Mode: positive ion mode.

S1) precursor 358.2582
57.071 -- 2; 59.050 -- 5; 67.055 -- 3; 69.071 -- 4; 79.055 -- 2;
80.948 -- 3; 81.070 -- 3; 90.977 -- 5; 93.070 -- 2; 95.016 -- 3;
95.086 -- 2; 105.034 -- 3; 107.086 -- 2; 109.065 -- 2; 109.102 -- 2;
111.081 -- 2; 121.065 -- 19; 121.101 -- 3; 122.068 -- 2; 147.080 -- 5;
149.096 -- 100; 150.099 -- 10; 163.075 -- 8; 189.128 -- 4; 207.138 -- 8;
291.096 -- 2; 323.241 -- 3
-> Low-mass fragments fit 149.096 C10H13O+, 121.065 C8H9O+. Formula candidates: C19H36NO5+ (score 0.76, explains 62%). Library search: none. RT 4.9 min.

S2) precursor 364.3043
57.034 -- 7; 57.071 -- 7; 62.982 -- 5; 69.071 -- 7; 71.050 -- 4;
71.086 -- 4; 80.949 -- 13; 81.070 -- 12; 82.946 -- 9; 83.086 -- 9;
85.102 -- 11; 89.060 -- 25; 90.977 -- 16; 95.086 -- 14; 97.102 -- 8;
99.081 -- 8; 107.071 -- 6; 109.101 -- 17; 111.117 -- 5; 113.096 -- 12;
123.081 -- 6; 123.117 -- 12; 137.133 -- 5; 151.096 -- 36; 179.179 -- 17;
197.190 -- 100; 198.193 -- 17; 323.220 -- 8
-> Likely formula C19H38O5 ([M+NH4]+, ion C19H42NO5+). Confidence 0.81. RT 4.9 min.

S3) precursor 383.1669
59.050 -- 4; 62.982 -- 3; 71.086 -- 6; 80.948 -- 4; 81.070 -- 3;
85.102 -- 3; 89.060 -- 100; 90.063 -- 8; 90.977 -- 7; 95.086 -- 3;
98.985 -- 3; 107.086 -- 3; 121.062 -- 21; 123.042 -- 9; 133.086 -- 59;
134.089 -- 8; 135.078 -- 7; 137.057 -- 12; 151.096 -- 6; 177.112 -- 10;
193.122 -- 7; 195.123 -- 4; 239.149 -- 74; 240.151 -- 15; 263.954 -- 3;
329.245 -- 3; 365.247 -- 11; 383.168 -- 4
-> Ion formula probably C17H28NaO8+. This ion alone may not settle the call. Confidence 0.51. RT 4.9 min.

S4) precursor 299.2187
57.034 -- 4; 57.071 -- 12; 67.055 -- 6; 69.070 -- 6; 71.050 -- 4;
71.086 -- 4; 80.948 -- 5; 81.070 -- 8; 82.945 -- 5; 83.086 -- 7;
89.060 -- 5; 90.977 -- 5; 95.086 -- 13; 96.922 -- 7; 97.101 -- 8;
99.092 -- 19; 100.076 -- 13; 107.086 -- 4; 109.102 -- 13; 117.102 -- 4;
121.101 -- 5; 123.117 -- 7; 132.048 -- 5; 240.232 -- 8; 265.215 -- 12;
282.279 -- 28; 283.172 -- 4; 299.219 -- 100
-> Likely formula C15H32O4 ([M+Na]+, ion C15H32NaO4+). Class: Organooxygen compounds. This ion alone may not settle the call. Confidence 0.91. RT 5.0 min.

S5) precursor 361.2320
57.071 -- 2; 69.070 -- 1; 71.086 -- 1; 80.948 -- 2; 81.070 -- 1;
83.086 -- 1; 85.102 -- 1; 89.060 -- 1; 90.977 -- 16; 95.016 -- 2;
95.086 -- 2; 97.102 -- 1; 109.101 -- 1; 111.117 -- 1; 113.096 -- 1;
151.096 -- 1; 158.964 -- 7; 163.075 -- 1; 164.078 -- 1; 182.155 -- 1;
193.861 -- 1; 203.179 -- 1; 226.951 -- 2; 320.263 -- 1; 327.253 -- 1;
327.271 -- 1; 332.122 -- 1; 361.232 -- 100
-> Low-mass fragments fit 109.101 C8H13+, 95.086 C7H11+, 89.060 C4H9O2+, 83.086 C6H11+, 57.071 C4H9+. Formula: undetermined. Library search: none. RT 5.1 min.

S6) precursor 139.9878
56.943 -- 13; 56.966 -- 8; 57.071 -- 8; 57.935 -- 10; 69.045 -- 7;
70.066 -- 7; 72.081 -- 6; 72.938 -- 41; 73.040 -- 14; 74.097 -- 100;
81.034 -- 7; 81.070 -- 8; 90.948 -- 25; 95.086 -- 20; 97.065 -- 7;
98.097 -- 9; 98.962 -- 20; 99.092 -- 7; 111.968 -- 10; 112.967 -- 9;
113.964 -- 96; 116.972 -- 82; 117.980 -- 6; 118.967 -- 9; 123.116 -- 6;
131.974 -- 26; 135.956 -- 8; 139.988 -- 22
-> Formula: undetermined. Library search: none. RT 5.1 min.

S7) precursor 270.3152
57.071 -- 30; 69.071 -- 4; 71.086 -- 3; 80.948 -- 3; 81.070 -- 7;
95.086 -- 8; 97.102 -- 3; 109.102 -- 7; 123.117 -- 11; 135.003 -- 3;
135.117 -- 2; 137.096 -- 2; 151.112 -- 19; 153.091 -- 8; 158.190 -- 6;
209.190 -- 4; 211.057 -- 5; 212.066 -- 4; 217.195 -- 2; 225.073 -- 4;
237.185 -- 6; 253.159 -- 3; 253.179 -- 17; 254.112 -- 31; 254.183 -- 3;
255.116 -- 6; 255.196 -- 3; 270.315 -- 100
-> Fragment formulas: 158.190 C10H24N+, 71.086 C5H11+, 69.071 C5H9+, 57.071 C4H9+. Composition C18H40N+; not identified further. RT 5.1 min.

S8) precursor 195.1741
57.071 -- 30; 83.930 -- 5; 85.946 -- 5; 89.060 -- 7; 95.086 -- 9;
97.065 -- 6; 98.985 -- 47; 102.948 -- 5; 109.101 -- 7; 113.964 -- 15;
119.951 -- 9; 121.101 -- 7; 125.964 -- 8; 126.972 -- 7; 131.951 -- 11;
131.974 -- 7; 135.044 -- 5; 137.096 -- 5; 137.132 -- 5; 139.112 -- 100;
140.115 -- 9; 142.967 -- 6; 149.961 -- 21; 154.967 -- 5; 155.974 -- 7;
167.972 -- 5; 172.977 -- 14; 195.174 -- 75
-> Neutral losses: C4H8 to 139.112. Main product ions: 139.112 C9H15O+, 95.086 C7H11+, 57.071 C4H9+. Likely formula C13H22O ([M+H]+, ion C13H23O+). Confidence 0.90. RT 5.2 min.

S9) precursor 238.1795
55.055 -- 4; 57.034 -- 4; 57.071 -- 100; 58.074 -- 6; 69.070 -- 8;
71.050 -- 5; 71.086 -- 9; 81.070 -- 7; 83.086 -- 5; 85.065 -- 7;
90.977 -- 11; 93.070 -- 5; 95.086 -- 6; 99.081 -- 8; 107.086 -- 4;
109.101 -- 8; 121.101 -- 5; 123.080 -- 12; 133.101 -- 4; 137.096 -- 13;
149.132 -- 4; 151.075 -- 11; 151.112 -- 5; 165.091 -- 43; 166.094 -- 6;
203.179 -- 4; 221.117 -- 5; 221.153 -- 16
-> Neutral losses: NH3 to 221.153. Peaks explained: 221.153 C14H21O2+, 165.091 C10H13O2+, 137.096 C9H13O+, 57.071 C4H9+. [M+NH4]+ of C14H20O2; best candidate, uncertain: 2,6-Di-tert-butyl-1,4-benzoquinone, CC(C)(C)C1=CC(=O)C=C(C(C)(C)C)C1=O. Confidence 0.58. RT 5.3 min.
Chance of each structure for C14H20O2 [M+NH4]+: 2,6-Di-tert-butyl-1,4-benzoquinone, CC(C)(C)C1=CC(=O)C=C(C(C)(C)C)C1=O: 58%; CC(C)(C)C1=CC(=O)C(C(C)(C)C)=CC1=O: 12%; other: 30%

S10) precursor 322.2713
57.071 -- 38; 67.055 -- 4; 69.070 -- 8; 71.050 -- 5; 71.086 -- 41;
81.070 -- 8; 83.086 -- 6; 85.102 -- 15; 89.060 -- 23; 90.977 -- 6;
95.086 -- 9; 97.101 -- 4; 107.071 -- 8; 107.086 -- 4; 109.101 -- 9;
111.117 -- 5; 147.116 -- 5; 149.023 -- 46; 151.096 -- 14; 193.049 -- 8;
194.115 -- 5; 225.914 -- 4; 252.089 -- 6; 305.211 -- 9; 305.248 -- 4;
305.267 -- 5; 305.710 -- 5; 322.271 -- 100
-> Composition C18H37NNaO2+; not identified further. This ion alone may not settle the call. Confidence 0.97. RT 5.3 min.

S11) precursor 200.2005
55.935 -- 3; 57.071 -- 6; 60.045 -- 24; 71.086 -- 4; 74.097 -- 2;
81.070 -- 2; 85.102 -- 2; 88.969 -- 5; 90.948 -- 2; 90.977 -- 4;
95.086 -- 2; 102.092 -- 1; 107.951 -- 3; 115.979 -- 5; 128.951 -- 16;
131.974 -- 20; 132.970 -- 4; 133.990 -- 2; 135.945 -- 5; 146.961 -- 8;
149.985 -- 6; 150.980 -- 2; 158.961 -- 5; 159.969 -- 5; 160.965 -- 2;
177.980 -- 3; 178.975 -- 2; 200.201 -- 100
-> Assigned ions: 74.097 C4H12N+, 71.086 C5H11+, 60.045 C2H6NO+, 57.071 C4H9+. Likely formula C12H25NO ([M+H]+, ion C12H26NO+). RT 5.4 min.

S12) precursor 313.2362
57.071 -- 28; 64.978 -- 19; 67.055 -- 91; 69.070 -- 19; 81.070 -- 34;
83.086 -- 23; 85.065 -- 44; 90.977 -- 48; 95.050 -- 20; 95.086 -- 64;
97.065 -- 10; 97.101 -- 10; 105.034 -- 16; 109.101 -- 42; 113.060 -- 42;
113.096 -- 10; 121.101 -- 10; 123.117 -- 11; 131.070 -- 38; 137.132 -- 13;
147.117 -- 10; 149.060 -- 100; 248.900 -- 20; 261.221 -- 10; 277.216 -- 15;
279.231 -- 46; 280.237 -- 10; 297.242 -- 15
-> Neutral losses: 2 H2O to 277.216. Fragment formulas: 149.060 C9H9O2+, 95.086 C7H11+, 85.065 C5H9O+, 67.055 C5H7+. Ion formula probably C18H33O4+. Confidence 0.73. RT 5.5 min.

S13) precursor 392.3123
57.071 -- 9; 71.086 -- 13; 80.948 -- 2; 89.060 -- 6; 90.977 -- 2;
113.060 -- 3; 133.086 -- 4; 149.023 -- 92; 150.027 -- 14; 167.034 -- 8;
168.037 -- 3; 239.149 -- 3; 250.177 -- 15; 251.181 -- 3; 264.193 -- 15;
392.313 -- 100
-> Ion formula probably C22H43NNaO3+. This ion alone may not settle the call. RT 5.6 min.

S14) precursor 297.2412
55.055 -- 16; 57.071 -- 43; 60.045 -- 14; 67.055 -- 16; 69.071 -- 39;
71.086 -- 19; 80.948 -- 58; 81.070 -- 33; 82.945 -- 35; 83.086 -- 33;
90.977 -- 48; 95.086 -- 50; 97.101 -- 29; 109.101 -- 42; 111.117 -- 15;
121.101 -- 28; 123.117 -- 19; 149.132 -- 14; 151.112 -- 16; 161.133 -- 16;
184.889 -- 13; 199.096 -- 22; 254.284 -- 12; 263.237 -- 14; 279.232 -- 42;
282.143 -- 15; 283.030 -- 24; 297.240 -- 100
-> Neutral losses: H2O to 279.232. Low-mass fragments fit 109.101 C8H13+, 95.086 C7H11+, 83.086 C6H11+, 81.070 C6H9+, 69.071 C5H9+. Formula: undetermined. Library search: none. RT 5.7 min.

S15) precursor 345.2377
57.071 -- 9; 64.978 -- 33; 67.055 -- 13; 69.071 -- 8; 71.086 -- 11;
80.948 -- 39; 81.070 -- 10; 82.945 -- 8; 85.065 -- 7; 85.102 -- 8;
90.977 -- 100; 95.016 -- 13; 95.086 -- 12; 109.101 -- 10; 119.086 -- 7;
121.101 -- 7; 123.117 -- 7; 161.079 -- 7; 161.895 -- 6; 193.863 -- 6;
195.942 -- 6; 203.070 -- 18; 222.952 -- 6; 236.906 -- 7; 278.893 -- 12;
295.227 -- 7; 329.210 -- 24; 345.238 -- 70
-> Low-mass fragments fit 109.101 C8H13+, 95.086 C7H11+, 81.070 C6H9+, 71.086 C5H11+, 67.055 C5H7+. Formula: undetermined. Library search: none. RT 5.8 min.

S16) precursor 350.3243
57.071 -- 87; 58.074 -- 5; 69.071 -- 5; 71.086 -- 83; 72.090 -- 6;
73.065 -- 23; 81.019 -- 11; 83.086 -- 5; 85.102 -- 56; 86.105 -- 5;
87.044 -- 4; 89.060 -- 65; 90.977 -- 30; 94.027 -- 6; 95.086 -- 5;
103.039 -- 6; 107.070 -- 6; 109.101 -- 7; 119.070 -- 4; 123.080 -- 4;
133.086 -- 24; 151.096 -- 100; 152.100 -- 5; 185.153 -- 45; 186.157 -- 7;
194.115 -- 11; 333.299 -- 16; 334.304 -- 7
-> Neutral losses: NH3 to 333.299. Tentatively 2-[2-(2-tridecoxyethoxy)ethoxy]ethanol, CCCCCCCCCCCCCOCCOCCOCCO or a related isomer (C19H40O4, [M+NH4]+). Class: Organooxygen compounds. Confidence 0.55. RT 6.0 min.
Chance of each structure for C19H40O4 [M+NH4]+: 2-[2-(2-tridecoxyethoxy)ethoxy]ethanol, CCCCCCCCCCCCCOCCOCCOCCO: 55%; 2-[2-[2-(11-methyldodecoxy)ethoxy]ethoxy]ethanol, CC(C)CCCCCCCCCCOCCOCCOCCO: 7%; other: 38%

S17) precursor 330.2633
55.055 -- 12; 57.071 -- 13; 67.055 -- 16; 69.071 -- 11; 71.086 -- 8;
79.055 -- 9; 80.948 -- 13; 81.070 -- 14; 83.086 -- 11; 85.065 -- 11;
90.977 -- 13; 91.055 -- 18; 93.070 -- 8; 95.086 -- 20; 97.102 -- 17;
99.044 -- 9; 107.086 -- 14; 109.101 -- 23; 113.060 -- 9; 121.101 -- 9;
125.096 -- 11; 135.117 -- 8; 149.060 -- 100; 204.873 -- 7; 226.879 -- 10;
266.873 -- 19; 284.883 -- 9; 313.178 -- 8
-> Likely formula C18H32O4 ([M+NH4]+, ion C18H36NO4+). Confidence 0.81. RT 6.0 min.

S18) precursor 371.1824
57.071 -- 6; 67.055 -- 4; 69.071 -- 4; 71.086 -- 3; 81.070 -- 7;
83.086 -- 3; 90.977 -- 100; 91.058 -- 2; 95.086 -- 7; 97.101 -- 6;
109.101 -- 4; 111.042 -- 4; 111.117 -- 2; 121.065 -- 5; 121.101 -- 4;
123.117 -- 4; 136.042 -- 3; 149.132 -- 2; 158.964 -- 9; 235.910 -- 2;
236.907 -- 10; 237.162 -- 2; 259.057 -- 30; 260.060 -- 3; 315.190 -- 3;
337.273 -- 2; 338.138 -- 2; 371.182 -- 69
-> Composition C20H28NaO5+; not identified further. This ion alone may not settle the call. Much of the strong signal is not assigned to this ion. RT 6.0 min.

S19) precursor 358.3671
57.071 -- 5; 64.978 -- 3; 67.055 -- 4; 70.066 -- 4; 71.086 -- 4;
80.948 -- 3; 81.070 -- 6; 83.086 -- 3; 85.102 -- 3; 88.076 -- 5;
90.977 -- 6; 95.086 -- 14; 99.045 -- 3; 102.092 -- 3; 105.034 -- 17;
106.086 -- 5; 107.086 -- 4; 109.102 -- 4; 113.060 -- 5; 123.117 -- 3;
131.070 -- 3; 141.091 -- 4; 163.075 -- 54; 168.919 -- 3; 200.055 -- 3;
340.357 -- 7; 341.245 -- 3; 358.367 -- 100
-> Neutral losses: H2O to 340.357. Ion formula probably C22H48NO2+. This scan alone may not settle the call. RT 6.1 min.

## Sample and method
Acquired on: Q Exactive
Sample metadata: run type: blank
Title: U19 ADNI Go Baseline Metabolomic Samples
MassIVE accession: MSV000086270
